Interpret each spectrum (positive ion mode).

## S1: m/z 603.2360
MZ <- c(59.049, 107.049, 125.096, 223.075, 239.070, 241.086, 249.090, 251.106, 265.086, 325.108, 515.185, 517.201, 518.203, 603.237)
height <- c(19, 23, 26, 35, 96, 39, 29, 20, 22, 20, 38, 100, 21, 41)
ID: Formula candidates: C38H35O7+, score 0.75; C30H39N2O9S+, score 0.09. The first would be C38H34O7 as [M+H]+. Assuming C38H35O7+: assigned ions: 517.201 C34H29O5+, 515.185 C34H27O5+, 265.086 C17H13O3+, 251.106 C17H15O2+, 249.090 C17H13O2+, 241.086 C15H13O3+, 239.070 C15H11O3+, 223.075 C15H11O2+, 125.096 C8H13O+, 107.049 C7H7O+, 59.049 C3H7O+. RT = 300 s

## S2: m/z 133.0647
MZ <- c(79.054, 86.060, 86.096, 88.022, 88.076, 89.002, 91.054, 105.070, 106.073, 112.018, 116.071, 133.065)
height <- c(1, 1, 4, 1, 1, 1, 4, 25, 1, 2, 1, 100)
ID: Precursor loses CO to 105.070, C2H2O to 91.054. Small ions: 105.070 C8H9+, 91.054 C7H7+, 86.096 C5H12N+. Commonly read as 91.054 (benzyl or tropylium), 86.096 (leucine or isoleucine immonium), though other structures fit. RT = 295 s

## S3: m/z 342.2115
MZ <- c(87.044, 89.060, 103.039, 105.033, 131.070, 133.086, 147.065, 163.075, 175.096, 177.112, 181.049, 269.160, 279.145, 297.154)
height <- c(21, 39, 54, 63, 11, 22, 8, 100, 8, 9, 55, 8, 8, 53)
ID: Likely formula C14H28O8 ([M+NH4]+, ion C14H32NO8+). RT = 107 s.
Candidates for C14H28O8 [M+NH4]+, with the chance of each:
- CCOC(=O)COCCOCCOCCOCCOCCO, p=0.12
- something else, p=0.88
Peaks:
- m/z 87.044 C4H7O2+
- m/z 89.060 C4H9O2+
- m/z 103.039 C4H7O3+
- m/z 105.033 C7H5O+
- m/z 131.070 C6H11O3+
- m/z 133.086 C6H13O3+
- m/z 147.065 C6H11O4+ (C8H21NO4 lost)
- m/z 163.075 C10H11O2+ (C4H21NO6 lost)
- m/z 175.096 C8H15O4+ (C6H17NO4 lost)
- m/z 177.112 C8H17O4+ (C6H15NO4 lost)
- m/z 181.049 C9H9O4+ (C5H23NO4 lost)
- m/z 269.160 C11H25O7+ (C3H7NO lost)
- m/z 279.145 C12H23O7+ (C2H9NO lost)
- m/z 297.154 C12H25O8+ (C2H7N lost)

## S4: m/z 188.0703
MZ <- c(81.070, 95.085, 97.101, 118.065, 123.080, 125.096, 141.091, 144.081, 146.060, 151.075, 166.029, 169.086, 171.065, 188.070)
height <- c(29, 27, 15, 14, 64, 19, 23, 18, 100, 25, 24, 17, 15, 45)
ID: Composition C11H10NO2+; not identified further. Much of the strong signal is not assigned to this ion. RT = 56 s

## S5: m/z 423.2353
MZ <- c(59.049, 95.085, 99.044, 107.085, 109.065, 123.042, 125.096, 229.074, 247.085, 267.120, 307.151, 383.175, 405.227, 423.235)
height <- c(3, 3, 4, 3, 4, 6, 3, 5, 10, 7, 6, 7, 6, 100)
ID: Best ion formula, uncertain: C21H36NaO7+. This scan alone may not settle the call. RT = 249 s.
Peaks:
- m/z 59.049 C3H7O+
- m/z 95.085 C7H11+
- m/z 99.044 C5H7O2+
- m/z 107.085 C8H11+
- m/z 109.065 C7H9O+
- m/z 123.042 C5H8NaO2+
- m/z 125.096 C8H13O+
- m/z 267.120 C12H20NaO5+ (C9H16O2 lost)
- m/z 307.151 C15H24NaO5+ (C6H12O2 lost)
- m/z 423.235 precursor

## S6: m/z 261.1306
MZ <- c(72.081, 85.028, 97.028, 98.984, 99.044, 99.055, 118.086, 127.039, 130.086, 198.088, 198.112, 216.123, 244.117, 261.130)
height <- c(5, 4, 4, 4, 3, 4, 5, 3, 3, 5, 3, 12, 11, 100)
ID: Small ions: 130.086 C6H12NO2+, 118.086 C5H12NO2+, 99.055 C4H7N2O+, 72.081 C4H10N+. RT = 21 s

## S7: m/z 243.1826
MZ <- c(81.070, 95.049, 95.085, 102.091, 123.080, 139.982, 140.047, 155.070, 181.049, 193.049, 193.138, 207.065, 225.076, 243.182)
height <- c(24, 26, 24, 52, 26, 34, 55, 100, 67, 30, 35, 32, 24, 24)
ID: Small ions: 102.091 C5H12NO+, 95.085 C7H11+, 81.070 C6H9+. RT = 56 s

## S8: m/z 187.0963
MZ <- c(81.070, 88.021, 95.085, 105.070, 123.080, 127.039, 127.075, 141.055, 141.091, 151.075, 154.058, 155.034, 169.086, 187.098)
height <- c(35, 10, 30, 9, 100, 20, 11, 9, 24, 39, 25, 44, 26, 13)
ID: Likely formula C9H14O4 ([M+H]+, ion C9H15O4+). RT = 99 s.
Peaks:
- m/z 81.070 C6H9+ (C3H6O4 lost)
- m/z 95.085 C7H11+ (C2H4O4 lost)
- m/z 105.070 C8H9+ (CH6O4 lost)
- m/z 123.080 C8H11O+ (CH2O2 + H2O lost)
- m/z 127.039 C6H7O3+ (C3H8O lost)
- m/z 127.075 C7H11O2+ (C2H4O2 lost)
- m/z 141.055 C7H9O3+ (C2H6O lost)
- m/z 141.091 C8H13O2+ (CH2O2 lost)
- m/z 151.075 C9H11O2+ (2 H2O lost)
- m/z 169.086 C9H13O3+ (H2O lost)
- m/z 187.098 precursor

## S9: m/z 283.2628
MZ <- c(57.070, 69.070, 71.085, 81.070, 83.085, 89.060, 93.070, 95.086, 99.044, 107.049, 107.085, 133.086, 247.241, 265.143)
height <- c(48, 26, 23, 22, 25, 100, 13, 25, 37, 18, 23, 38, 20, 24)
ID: Likely formula C18H34O2 ([M+H]+, ion C18H35O2+). RT = 11 s.
Peaks:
- m/z 57.070 C4H9+
- m/z 69.070 C5H9+
- m/z 71.085 C5H11+
- m/z 81.070 C6H9+
- m/z 83.085 C6H11+
- m/z 93.070 C7H9+ (C11H26O2 lost)
- m/z 95.086 C7H11+ (C11H24O2 lost)
- m/z 99.044 C5H7O2+ (C13H28 lost)
- m/z 107.085 C8H11+ (C10H24O2 lost)
- m/z 247.241 C18H31+ (2 H2O lost)

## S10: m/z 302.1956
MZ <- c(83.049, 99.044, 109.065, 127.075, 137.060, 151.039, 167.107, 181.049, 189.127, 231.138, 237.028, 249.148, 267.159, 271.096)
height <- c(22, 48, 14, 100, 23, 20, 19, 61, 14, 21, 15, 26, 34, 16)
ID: Likely formula C15H24O5 ([M+NH4]+, ion C15H28NO5+). RT = 190 s.
Peaks:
- m/z 83.049 C5H7O+
- m/z 99.044 C5H7O2+
- m/z 109.065 C7H9O+ (C8H19NO4 lost)
- m/z 127.075 C7H11O2+ (C8H17NO3 lost)
- m/z 137.060 C8H9O2+ (C7H19NO3 lost)
- m/z 151.039 C8H7O3+ (C7H21NO2 lost)
- m/z 167.107 C10H15O2+ (C5H13NO3 lost)
- m/z 189.127 C13H17O+ (C2H11NO4 lost)
- m/z 231.138 C15H19O2+ (H9NO3 lost)
- m/z 249.148 C15H21O3+ (2 H2O + NH3 lost)
- m/z 267.159 C15H23O4+ (H2O + NH3 lost)

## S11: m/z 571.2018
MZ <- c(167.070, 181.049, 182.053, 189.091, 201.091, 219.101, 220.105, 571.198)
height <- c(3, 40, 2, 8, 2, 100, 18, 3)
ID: Best ion formula, uncertain: C26H35O14+. RT = 180 s.
Peaks:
- m/z 181.049 C9H9O4+
- m/z 189.091 C12H13O2+
- m/z 219.101 C13H15O3+
- m/z 571.198 precursor

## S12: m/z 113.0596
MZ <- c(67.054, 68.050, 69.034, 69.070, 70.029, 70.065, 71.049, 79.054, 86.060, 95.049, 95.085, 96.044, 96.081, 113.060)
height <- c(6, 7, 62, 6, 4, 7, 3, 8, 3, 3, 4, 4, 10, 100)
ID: Precursor loses CH2O2 to 67.054. Small ions: 79.054 C6H7+, 71.049 C4H7O+, 70.029 C3H4NO+, 69.070 C5H9+, 69.034 C4H5O+, 68.050 C4H6N+, 67.054 C5H7+. RT = 193 s

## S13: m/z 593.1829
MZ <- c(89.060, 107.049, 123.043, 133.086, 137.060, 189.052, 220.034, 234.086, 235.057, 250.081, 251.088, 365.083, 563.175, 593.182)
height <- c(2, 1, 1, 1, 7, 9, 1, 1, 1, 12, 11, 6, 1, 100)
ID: Likely formula C26H34O14 ([M+Na]+, ion C26H34NaO14+). RT = 179 s.
Candidates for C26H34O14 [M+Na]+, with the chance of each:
- COc1cc(C(=O)OCC2OC(Oc3c(OC)cc(CC(O)CO)cc3OC)C(O)C(O)C2O)cc(OC)c1O (in silico), p=0.13
- something else, p=0.87
Peaks:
- m/z 89.060 C4H9O2+
- m/z 107.049 C7H7O+
- m/z 123.043 C7H7O2+
- m/z 133.086 C6H13O3+
- m/z 137.060 C8H9O2+
- m/z 189.052 C9H10NaO3+
- m/z 235.057 C10H12NaO5+
- m/z 250.081 C11H15NaO5+•
- m/z 251.088 C11H16NaO5+
- m/z 365.083 C15H18NaO9+
- m/z 593.182 precursor

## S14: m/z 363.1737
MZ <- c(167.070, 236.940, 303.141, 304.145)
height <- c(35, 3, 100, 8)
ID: Formula candidates: C19H27N2O3S+, score 0.50. RT = 65 s

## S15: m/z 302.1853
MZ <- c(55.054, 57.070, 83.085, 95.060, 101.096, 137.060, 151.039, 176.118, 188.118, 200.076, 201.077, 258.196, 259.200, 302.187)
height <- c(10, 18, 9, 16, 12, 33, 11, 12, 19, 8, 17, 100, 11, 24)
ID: Precursor loses CO2 to 258.196. Small ions: 101.096 C6H13O+, 95.060 C5H7N2+, 83.085 C6H11+, 57.070 C4H9+, 55.054 C4H7+. RT = 242 s

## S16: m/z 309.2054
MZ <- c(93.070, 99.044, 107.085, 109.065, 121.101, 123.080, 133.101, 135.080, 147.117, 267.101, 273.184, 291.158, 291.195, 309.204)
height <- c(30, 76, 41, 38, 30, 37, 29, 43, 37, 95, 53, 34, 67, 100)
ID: Composition C18H29O4+; not identified further. RT = 239 s.
Peaks:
- m/z 93.070 C7H9+
- m/z 99.044 C5H7O2+
- m/z 107.085 C8H11+
- m/z 109.065 C7H9O+
- m/z 121.101 C9H13+ (C9H16O4 lost)
- m/z 123.080 C8H11O+ (C10H18O3 lost)
- m/z 133.101 C10H13+ (C8H16O4 lost)
- m/z 135.080 C9H11O+ (C9H18O3 lost)
- m/z 147.117 C11H15+ (C7H14O4 lost)
- m/z 273.184 C18H25O2+ (2 H2O lost)
- m/z 291.195 C18H27O3+ (H2O lost)
- m/z 309.204 precursor

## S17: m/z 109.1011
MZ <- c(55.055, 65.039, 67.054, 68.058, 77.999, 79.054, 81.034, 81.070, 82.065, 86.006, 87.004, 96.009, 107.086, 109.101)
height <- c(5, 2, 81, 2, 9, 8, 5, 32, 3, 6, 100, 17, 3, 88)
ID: Composition C8H13+; not identified further. RT = 278 s

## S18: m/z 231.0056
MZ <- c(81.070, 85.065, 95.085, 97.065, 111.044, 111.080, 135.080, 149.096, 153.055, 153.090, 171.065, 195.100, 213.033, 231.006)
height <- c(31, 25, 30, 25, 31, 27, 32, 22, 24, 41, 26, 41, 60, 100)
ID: Small ions: 111.044 C6H7O2+. RT = 90 s

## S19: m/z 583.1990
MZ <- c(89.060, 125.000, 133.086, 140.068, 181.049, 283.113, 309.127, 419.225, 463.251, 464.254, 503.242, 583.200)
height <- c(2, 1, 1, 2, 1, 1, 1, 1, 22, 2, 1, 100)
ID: Small ions: 133.086 C6H13O3+, 89.060 C4H9O2+. RT = 169 s

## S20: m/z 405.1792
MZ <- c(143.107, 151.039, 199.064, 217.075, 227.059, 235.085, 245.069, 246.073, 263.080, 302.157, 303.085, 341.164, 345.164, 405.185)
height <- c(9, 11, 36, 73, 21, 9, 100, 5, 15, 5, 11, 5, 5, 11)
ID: Small ions: 143.107 C8H15O2+. Formula candidates: C15H35O8P2+, score 0.20. RT = 52 s

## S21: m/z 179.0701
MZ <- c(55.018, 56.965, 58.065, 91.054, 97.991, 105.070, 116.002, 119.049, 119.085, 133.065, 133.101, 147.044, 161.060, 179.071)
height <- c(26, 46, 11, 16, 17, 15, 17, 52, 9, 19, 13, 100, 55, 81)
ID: Likely Coniferyl aldehyde, COc1cc(C=CC=O)ccc1O or a close isomer (C10H10O3, [M+H]+). Class: Phenols. RT = 257 s.
Candidates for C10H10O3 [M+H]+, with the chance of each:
- Coniferyl aldehyde, COc1cc(C=CC=O)ccc1O, p=0.19
- 3-(3-hydroxy-4-methoxyphenyl)prop-2-enal, COc1ccc(C=CC=O)cc1O, p=0.07
- 3-(2-hydroxy-3-methoxyphenyl)prop-2-enal, COc1cccc(C=CC=O)c1O, p=0.04
- something else, p=0.70
Peaks:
- m/z 55.018 C3H3O+ (C7H8O2 lost)
- m/z 91.054 C7H7+ (C3H4O3 lost)
- m/z 105.070 C8H9+ (C2H2O3 lost)
- m/z 119.049 C8H7O+ (C2H4O2 lost)
- m/z 133.065 C9H9O+ (CH2O2 lost)
- m/z 147.044 C9H7O2+ (CH4O lost)
- m/z 161.060 C10H9O2+ (H2O lost)
- m/z 179.071 precursor

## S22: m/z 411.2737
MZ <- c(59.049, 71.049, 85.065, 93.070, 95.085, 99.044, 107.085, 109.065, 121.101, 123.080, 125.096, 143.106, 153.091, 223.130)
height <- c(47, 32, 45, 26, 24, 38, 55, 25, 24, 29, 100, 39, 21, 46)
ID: Likely formula C23H38O6 ([M+H]+, ion C23H39O6+). RT = 270 s.
Peaks:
- m/z 59.049 C3H7O+
- m/z 71.049 C4H7O+
- m/z 85.065 C5H9O+
- m/z 93.070 C7H9+
- m/z 95.085 C7H11+
- m/z 99.044 C5H7O2+
- m/z 107.085 C8H11+
- m/z 109.065 C7H9O+
- m/z 121.101 C9H13+
- m/z 123.080 C8H11O+
- m/z 125.096 C8H13O+
- m/z 143.106 C8H15O2+
- m/z 153.091 C9H13O2+

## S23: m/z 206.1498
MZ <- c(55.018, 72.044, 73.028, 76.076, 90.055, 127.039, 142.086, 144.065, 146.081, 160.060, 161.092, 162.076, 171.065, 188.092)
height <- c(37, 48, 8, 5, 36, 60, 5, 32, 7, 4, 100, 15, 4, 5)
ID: Best ion formula, uncertain: C8H20N3O3+. RT = 23 s.
Peaks:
- m/z 55.018 C3H3O+ (C5H17N3O2 lost)
- m/z 72.044 C3H6NO+ (C5H14N2O2 lost)
- m/z 73.028 C3H5O2+ (C5H15N3O lost)
- m/z 76.076 C3H10NO+ (C5H10N2O2 lost)
- m/z 90.055 C3H8NO2+ (C5H12N2O lost)
- m/z 142.086 C7H12NO2+ (CH8N2O lost)
- m/z 146.081 C6H12NO3+ (C2H8N2 lost)
- m/z 161.092 C6H13N2O3+ (C2H7N lost)

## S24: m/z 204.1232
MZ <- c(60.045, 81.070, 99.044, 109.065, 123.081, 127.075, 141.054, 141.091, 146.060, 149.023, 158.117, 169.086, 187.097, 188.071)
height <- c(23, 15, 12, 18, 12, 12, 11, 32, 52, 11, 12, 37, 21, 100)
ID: Composition C9H18NO4+; not identified further. RT = 33 s.
Peaks:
- m/z 81.070 C6H9+ (C3H9NO4 lost)
- m/z 99.044 C5H7O2+ (C4H11NO2 lost)
- m/z 109.065 C7H9O+ (C2H9NO3 lost)
- m/z 123.081 C8H11O+ (CH7NO3 lost)
- m/z 127.075 C7H11O2+ (C2H7NO2 lost)
- m/z 141.054 C7H9O3+ (C2H9NO lost)
- m/z 141.091 C8H13O2+ (CH5NO2 lost)
- m/z 158.117 C8H16NO2+ (CH2O2 lost)
- m/z 169.086 C9H13O3+ (H2O + NH3 lost)
- m/z 187.097 C9H15O4+ (NH3 lost)

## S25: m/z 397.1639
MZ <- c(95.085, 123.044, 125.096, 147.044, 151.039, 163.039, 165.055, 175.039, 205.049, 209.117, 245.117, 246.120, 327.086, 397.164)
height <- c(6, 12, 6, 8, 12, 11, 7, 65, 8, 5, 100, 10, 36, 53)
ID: Best ion formula, uncertain: C23H25O6+. RT = 284 s.
Peaks:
- m/z 95.085 C7H11+
- m/z 123.044 C7H7O2+
- m/z 125.096 C8H13O+
- m/z 147.044 C9H7O2+
- m/z 151.039 C8H7O3+
- m/z 163.039 C9H7O3+
- m/z 165.055 C9H9O3+
- m/z 175.039 C10H7O3+
- m/z 205.049 C11H9O4+ (C12H16O2 lost)
- m/z 209.117 C12H17O3+ (C11H8O3 lost)
- m/z 245.117 C15H17O3+ (C8H8O3 lost)
- m/z 327.086 C18H15O6+ (C5H10 lost)
- m/z 397.164 precursor

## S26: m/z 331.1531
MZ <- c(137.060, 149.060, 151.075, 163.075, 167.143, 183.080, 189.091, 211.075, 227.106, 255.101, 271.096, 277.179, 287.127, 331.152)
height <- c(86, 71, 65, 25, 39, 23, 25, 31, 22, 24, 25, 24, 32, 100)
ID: Likely formula C19H22O5 ([M+H]+, ion C19H23O5+). RT = 229 s.
Peaks:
- m/z 137.060 C8H9O2+ (C11H14O3 lost)
- m/z 149.060 C9H9O2+ (C10H14O3 lost)
- m/z 151.075 C9H11O2+ (C10H12O3 lost)
- m/z 163.075 C10H11O2+ (C9H12O3 lost)
- m/z 167.143 C11H19O+ (C8H4O4 lost)
- m/z 183.080 C13H11O+ (C6H12O4 lost)
- m/z 189.091 C12H13O2+ (C7H10O3 lost)
- m/z 211.075 C14H11O2+ (C5H12O3 lost)
- m/z 227.106 C15H15O2+ (C4H8O3 lost)
- m/z 255.101 C16H15O3+ (C3H8O2 lost)
- m/z 271.096 C16H15O4+ (C3H8O lost)
- m/z 287.127 C17H19O4+ (C2H4O lost)
- m/z 331.152 precursor

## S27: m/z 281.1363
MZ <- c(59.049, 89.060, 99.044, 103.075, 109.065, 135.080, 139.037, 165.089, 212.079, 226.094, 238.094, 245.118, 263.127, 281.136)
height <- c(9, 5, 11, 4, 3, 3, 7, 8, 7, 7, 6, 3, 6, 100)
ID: Precursor loses H2O to 263.127. Small ions: 135.080 C9H11O+, 109.065 C7H9O+, 103.075 C5H11O2+, 99.044 C5H7O2+, 89.060 C4H9O2+, 59.049 C3H7O+. Commonly read as 89.060 (polyethylene glycol unit), though other structures fit. RT = 180 s

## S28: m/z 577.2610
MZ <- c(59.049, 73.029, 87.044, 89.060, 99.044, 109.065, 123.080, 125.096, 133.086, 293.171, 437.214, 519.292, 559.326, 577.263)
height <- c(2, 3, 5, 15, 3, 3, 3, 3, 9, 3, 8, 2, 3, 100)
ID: Small ions: 133.086 C6H13O3+, 125.096 C8H13O+, 123.080 C8H11O+, 109.065 C7H9O+, 99.044 C5H7O2+, 89.060 C4H9O2+, 87.044 C4H7O2+, 73.029 C3H5O2+, 59.049 C3H7O+. Commonly read as 133.086 (polyethylene glycol unit), 89.060 (polyethylene glycol unit), though other structures fit. Formula candidates: C28H42NaO11+, score 0.26. RT = 256 s

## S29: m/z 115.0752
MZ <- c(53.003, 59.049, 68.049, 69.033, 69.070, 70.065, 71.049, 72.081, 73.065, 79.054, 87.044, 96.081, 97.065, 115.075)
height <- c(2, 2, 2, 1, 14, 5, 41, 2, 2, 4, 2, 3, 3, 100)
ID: Precursor loses 2 H2O to 79.054, CH2O2 to 69.070. Small ions: 97.065 C6H9O+, 87.044 C4H7O2+, 71.049 C4H7O+, 70.065 C4H8N+, 69.070 C5H9+. RT = 229 s

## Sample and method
Source given for the study: built environment
MS platform: Q Exactive
Preparation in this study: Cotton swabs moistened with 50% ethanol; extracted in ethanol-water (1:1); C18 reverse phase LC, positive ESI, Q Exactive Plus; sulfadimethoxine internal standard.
Extract: 50% ethanol
Setting: teaching building
Method: C18 positive ESI Q Exactive Plus
Material: metal surface swab
Surface location: floor_addIfOfficeOrLab
Study: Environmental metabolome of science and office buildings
